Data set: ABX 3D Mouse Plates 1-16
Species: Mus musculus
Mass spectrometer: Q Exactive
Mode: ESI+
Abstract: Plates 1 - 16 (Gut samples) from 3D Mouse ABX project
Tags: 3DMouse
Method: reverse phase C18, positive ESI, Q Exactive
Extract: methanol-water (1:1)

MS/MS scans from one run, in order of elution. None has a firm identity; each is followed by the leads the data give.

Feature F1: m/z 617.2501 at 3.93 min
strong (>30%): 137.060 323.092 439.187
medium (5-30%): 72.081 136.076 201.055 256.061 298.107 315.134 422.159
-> Low-mass fragments fit 136.076 C8H10NO+, 72.081 C4H10N+. Tentative formulas, best first: C34H37N2O9+ (96% of fragment height).

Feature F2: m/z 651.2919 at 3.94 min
strong (>30%): 86.097 [C5H12N+] 162.055 [C9H8NO2+] 167.071 [C9H11O3+] 201.055 [C12H9O3+] 213.055 [C13H9O3+] 231.066 [C13H11O4+] 303.065 [C19H11O4+] 335.092 [C20H15O5+] 367.118 [C21H19O6+]
medium (5-30%): 146.060 [C9H8NO+]
-> Ion formula probably C35H43N2O10+.

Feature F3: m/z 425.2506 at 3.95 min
strong (>30%): 425.253 [precursor]
medium (5-30%): 59.050 [C3H7O+] 85.029 [C4H5O2+] 133.101 [C10H13+] 165.091 [C10H13O2+]
weak (<5%): 91.054 [C7H7+] 109.101 [C8H13+] 131.070 [C6H11O3+] 131.085 [C10H11+] 160.043
-> Ion formula probably C19H33N6O5+. The call may need more than this one scan.
Candidates for C19H32N6O5 [M+H]+, with the chance of each: CC(C)CC(NC(=O)C(NC(=O)C(N)Cc1cnc[nH]1)C(C)C)C(=O)NCC(=O)O (in silico): 0.07; CCC(C)C(NC(=O)C(NC(=O)C(N)Cc1cnc[nH]1)C(C)C)C(=O)NCC(=O)O (in silico): 0.03; none of these: 0.90

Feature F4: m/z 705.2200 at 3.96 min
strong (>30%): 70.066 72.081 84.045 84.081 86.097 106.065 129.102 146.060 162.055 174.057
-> Low-mass fragments fit 129.102 C6H13N2O+, 106.065 C7H8N+, 86.097 C5H12N+, 84.081 C5H10N+, 84.045 C4H6NO+, 72.081 C4H10N+, 70.066 C4H8N+. Commonly read as 86.097 (leucine or isoleucine immonium), 84.081 (lysine or pipecolate immonium), 84.045 (glutamate or glutamine fragment), though other structures fit.

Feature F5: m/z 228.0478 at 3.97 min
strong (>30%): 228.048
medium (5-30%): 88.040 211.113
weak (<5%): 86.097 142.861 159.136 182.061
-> Ion formula probably C13H10NOS+. This scan alone may not settle the call.

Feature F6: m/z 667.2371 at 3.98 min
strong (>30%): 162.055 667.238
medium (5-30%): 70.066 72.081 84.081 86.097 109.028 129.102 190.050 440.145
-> Low-mass fragments fit 129.102 C6H13N2O+, 109.028 C6H5O2+, 86.097 C5H12N+, 84.081 C5H10N+, 72.081 C4H10N+, 70.066 C4H8N+. Commonly read as 86.097 (leucine or isoleucine immonium), 84.081 (lysine or pipecolate immonium), 70.066 (proline immonium), though other structures fit.

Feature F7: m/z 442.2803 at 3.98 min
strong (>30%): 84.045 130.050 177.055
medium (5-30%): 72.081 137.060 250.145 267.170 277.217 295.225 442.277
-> Low-mass fragments fit 130.050 C5H8NO3+, 84.045 C4H6NO+, 72.081 C4H10N+. Commonly read as 84.045 (glutamate or glutamine fragment), though other structures fit.

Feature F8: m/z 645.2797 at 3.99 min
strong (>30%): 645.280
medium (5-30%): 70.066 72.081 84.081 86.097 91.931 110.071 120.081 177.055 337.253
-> Low-mass fragments fit 120.081 C8H10N+, 110.071 C5H8N3+, 86.097 C5H12N+, 84.081 C5H10N+, 72.081 C4H10N+, 70.066 C4H8N+. Commonly read as 120.081 (phenylalanine immonium), 110.071 (histidine immonium), 86.097 (leucine or isoleucine immonium), though other structures fit.

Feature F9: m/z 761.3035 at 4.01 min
strong (>30%): 285.124 [C16H17N2O3+] 299.139 [C17H19N2O3+] 568.245 [C33H34N3O6+] 585.273 [C33H37N4O6+]
medium (5-30%): 70.065 [C4H8N+] 86.097 [C5H12N+] 120.081 [C8H10N+] 267.112 [C16H15N2O2+] 282.112 [C17H16NO3+] 287.139 [C16H19N2O3+]
-> Likely formula C39H44N4O12 ([M+H]+, ion C39H45N4O12+). Likely class: Tetrapyrroles and derivatives.
Candidates for C39H44N4O12 [M+H]+, with the chance of each: mono(glucosyluronic acid)bilirubin, C=CC1=C(C)C(=Cc2[nH]c(Cc3[nH]c(C=C4NC(=O)C(C)=C4C=C)c(C)c3CCC(=O)OC3OC(C(=O)O)C(O)C(O)C3O)c(CCC(=O)O)c2C)NC1=O: 0.23; Bilirubin glucuronide, C=CC1=C(C)C(=Cc2[nH]c(Cc3[nH]c(C=C4NC(=O)C(C)=C4C=C)c(C)c3CCC(=O)O)c(CCC(=O)OC3OC(C(=O)O)C(O)C(O)C3O)c2C)NC1=O: 0.23; C=CC1=C(C)C(=Cc2[nH]c(Cc3[nH]c(C=C4NC(=O)C(C)=C4C=C)c(C)c3CCC(=O)OC3C(O)C(O)OC(C(=O)O)C3O)c(CCC(=O)O)c2C)NC1=O: 0.03; C=CC1=C(C)C(=O)NC1=Cc1[nH]c(Cc2[nH]c(C=C3N=C(OC(=O)C4OC(O)C(O)C(O)C4O)C(C=C)=C3C)c(C)c2CCC(=O)O)c(CCC(=O)O)c1C: 0.03; none of these: 0.48

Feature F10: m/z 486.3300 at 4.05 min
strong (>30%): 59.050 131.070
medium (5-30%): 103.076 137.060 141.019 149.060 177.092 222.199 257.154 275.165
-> Low-mass fragments fit 141.019 C6H5O4+, 131.070 C6H11O3+, 103.076 C5H11O2+, 59.050 C3H7O+. Tentative formulas, best first: C26H45N3NaO4+ (96% of fragment height).

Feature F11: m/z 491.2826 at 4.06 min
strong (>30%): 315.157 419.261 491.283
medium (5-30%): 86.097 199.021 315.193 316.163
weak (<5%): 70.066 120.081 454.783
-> Low-mass fragments fit 120.081 C8H10N+, 86.097 C5H12N+.

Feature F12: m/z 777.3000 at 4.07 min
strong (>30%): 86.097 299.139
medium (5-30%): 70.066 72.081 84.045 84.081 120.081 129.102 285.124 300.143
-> Low-mass fragments fit 129.102 C6H13N2O+, 120.081 C8H10N+, 86.097 C5H12N+, 84.081 C5H10N+, 84.045 C4H6NO+, 72.081 C4H10N+, 70.066 C4H8N+. Commonly read as 120.081 (phenylalanine immonium), 86.097 (leucine or isoleucine immonium), 84.081 (lysine or pipecolate immonium), though other structures fit.

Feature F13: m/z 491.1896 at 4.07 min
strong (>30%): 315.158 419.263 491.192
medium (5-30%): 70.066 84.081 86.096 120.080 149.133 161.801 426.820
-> Precursor loses C6H8O6 to 315.158. Low-mass fragments fit 149.133 C11H17+, 120.080 C8H10N+, 86.096 C5H12N+, 84.081 C5H10N+, 70.066 C4H8N+.

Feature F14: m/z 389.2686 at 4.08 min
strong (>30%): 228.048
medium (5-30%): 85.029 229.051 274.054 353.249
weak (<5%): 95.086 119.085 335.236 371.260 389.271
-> Ion formula probably C24H37O4+. Much of the strong signal is not assigned to this ion.

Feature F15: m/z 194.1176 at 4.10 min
strong (>30%): 135.044 [C8H7O2+ (loss of C3H9N)] 194.118 [precursor]
medium (5-30%): 58.066 [C3H8N+]
weak (<5%): 105.070 107.049 133.065 161.060 177.055
-> Tentatively (4-carboxyphenyl)methyl-trimethylazanium, C[N+](C)(C)Cc1ccc(C(=O)O)cc1 (C11H16NO2, [M]+).
Candidates for C11H16NO2 [M]+, with the chance of each: (4-carboxyphenyl)methyl-trimethylazanium, C[N+](C)(C)Cc1ccc(C(=O)O)cc1: 0.56; (3-carboxyphenyl)methyl-trimethylazanium, C[N+](C)(C)Cc1cccc(C(=O)O)c1: 0.06; none of these: 0.38
